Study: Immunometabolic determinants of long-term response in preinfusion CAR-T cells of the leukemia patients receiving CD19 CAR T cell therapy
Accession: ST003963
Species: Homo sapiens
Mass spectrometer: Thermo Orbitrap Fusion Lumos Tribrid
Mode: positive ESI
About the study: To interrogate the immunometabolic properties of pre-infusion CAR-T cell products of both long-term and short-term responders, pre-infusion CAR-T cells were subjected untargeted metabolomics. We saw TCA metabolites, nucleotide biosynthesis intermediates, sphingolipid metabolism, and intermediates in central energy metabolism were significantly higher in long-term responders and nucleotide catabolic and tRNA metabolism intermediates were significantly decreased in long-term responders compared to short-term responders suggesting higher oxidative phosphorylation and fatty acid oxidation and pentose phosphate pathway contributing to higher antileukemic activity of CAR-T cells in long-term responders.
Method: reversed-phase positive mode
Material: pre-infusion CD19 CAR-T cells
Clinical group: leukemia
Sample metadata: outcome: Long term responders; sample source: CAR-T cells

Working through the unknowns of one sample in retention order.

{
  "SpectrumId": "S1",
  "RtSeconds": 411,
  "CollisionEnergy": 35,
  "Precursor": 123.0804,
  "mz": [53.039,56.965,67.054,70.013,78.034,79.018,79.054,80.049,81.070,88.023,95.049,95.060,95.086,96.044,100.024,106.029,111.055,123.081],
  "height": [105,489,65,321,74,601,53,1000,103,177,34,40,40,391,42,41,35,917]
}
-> C8H11O+; most likely C8H10O as [M+H]+. No structure assigned. The spectrum may be mixed.

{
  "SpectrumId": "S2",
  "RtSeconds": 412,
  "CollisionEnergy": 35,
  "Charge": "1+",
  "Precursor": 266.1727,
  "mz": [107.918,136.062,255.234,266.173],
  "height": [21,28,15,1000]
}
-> Ion formula C13H25NNaO3+; adduct and structure open. This ion alone may not settle the call.

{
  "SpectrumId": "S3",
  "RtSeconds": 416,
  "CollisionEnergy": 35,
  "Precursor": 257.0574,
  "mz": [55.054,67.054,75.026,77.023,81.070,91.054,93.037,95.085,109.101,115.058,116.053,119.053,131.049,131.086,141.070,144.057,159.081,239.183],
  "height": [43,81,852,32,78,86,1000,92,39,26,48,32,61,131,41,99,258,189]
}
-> By mass alone: 131.086 C10H11+, 95.085 C7H11+, 91.054 C7H7+, 81.070 C6H9+, 67.054 C5H7+. No formula scored well. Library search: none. The spectrum may be mixed.

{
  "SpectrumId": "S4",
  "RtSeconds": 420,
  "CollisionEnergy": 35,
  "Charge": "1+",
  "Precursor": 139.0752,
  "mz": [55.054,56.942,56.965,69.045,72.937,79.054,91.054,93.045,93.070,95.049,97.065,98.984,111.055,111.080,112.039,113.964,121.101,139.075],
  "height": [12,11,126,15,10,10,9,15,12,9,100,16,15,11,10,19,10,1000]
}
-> Ion formula probably C8H11O2+.

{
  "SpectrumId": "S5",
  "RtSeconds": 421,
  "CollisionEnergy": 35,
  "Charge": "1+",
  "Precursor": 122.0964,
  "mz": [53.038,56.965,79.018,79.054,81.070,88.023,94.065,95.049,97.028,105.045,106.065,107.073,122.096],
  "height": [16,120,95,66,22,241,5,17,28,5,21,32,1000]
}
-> C8H12N+; most likely C8H11N as [M+H]+. No structure assigned.

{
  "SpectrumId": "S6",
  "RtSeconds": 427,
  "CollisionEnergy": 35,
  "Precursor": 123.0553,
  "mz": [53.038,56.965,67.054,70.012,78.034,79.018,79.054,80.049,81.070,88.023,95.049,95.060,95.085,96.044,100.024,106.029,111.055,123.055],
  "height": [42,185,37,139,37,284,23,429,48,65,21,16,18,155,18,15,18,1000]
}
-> [M+H]+ of C6H6N2O, probably Nicotinamide, NC(=O)c1cccnc1. Class: Pyridines and derivatives.
Candidates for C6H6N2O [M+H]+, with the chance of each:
  Nicotinamide, NC(=O)c1cccnc1, p=87%
  something else, p=13%
Peaks:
  53.038 C4H5+ (loss of C2H2N2O)
  67.054 C5H7+ (loss of CN2O)
  78.034 C5H4N+ (loss of CH3NO)
  79.018 C5H3O+ (loss of CH4N2)
  80.049 C5H6N+ (loss of HNCO)
  96.044 C5H6NO+ (loss of HCN)
  123.055 C6H7N2O+ (precursor)

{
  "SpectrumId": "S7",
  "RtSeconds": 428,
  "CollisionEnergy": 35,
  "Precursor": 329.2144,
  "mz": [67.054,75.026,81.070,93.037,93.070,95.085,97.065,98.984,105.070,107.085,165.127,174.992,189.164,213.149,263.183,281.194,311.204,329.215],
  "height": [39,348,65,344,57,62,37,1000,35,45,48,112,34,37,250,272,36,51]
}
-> Ion formula probably C18H33O3S+. The call may need more than this one scan.
Peaks:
  75.026 C3H7S+
  81.070 C6H9+
  93.037 C3H9OS+
  93.070 C7H9+
  95.085 C7H11+
  107.085 C8H11+
  165.127 C11H17O+
  263.183 C17H27S+ (loss of CH6O3)
  281.194 C17H29OS+ (loss of CH4O2)
  329.215 C18H33O3S+ (precursor)

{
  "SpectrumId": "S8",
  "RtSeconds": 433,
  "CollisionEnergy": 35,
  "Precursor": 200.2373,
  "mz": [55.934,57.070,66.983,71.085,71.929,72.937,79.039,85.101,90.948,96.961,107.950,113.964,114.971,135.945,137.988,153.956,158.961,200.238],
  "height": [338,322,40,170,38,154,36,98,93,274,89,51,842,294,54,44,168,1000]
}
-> Ion formula probably C13H30N+. The call may need more than this one scan. Much of the strong signal is not assigned to this ion.

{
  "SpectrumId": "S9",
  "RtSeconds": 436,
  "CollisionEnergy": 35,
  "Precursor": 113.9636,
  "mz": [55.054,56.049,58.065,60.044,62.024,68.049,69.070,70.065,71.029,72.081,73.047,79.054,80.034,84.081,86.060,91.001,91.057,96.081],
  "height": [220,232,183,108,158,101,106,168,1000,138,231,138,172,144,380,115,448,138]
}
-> No formula scored well. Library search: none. The spectrum may be mixed.

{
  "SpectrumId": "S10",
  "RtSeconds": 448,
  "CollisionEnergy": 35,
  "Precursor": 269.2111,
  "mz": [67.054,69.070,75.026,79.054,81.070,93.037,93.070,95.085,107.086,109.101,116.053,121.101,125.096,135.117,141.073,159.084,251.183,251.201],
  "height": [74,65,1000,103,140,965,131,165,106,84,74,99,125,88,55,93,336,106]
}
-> By mass alone: 135.117 C10H15+, 125.096 C8H13O+, 121.101 C9H13+, 109.101 C8H13+, 107.086 C8H11+, 95.085 C7H11+, 93.070 C7H9+, 81.070 C6H9+, 79.054 C6H7+, 69.070 C5H9+, 67.054 C5H7+. No formula scored well. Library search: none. The spectrum may be mixed.

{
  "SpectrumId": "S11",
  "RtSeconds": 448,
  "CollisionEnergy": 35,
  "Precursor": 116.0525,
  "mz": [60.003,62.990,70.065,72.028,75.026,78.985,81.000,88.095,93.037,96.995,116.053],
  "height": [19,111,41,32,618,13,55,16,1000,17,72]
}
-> Reads as aluminium adduct ion (AlC3H9N2O+).

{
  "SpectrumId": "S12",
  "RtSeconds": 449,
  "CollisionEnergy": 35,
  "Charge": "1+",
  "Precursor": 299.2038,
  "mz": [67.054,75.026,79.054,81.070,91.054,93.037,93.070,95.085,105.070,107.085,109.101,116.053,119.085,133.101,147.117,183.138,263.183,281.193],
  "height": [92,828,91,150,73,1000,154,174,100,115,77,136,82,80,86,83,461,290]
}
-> Ion formula probably C17H31O2S+.
Peaks:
  67.054 C5H7+
  75.026 C3H7S+
  79.054 C6H7+
  81.070 C6H9+
  91.054 C7H7+
  93.037 C3H9OS+
  93.070 C7H9+
  95.085 C7H11+
  105.070 C8H9+
  107.085 C8H11+
  109.101 C8H13+
  119.085 C9H11+
  133.101 C10H13+
  147.117 C11H15+
  183.138 C11H19O2+
  263.183 C17H27S+ (loss of 2 H2O)
  281.193 C17H29OS+ (loss of H2O)

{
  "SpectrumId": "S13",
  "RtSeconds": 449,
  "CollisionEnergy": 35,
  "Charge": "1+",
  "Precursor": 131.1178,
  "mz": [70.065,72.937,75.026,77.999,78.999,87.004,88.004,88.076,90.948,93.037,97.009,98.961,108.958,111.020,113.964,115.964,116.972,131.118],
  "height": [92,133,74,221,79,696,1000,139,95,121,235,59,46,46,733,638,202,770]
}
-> Ion formula probably C6H15N2O+. May be an in-source fragment. Much of the strong signal is not assigned to this ion.

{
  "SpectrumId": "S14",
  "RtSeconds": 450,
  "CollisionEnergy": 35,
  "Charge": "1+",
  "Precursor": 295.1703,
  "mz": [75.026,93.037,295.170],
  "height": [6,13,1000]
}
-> Likely siloxane background ion. This scan alone may not settle the call.

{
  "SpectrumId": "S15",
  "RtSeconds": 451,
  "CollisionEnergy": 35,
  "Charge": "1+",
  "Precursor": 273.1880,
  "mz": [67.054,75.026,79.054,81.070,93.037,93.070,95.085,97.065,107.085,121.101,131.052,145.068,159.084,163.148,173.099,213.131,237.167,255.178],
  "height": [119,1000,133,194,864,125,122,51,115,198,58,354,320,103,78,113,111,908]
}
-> Neutral losses: H2O to 255.178, 2 H2O to 237.167. Candidate ion formulas, none certain: C15H29O2S+ (95% of fragment height). Assuming C15H29O2S+: fragment formulas: 255.178 C15H27OS+, 237.167 C15H25S+, 213.131 C12H21OS+, 173.099 C9H17OS+, 163.148 C12H19+, 159.084 C8H15OS+, 145.068 C7H13OS+, 131.052 C6H11OS+, 121.101 C9H13+, 107.085 C8H11+, 97.065 C6H9O+, 95.085 C7H11+, 93.070 C7H9+, 93.037 C3H9OS+, 81.070 C6H9+, 79.054 C6H7+, 75.026 C3H7S+, 67.054 C5H7+. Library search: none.
